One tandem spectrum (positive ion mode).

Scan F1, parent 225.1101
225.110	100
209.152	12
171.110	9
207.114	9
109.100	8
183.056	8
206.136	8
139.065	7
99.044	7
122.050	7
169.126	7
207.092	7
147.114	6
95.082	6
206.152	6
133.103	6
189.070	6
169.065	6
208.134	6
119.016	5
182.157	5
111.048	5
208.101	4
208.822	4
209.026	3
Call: Ion formula C10H18NaO4+; adduct and structure open. This ion alone may not settle the call. RT 3.9 min.

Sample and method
Source: Homo sapiens
Acquired on: maXis
Material: skin swab
Extract: 80% methanol
Method: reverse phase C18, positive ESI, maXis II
Treatment: decomposition of donor body outdoors
Clinical group: deceased
Data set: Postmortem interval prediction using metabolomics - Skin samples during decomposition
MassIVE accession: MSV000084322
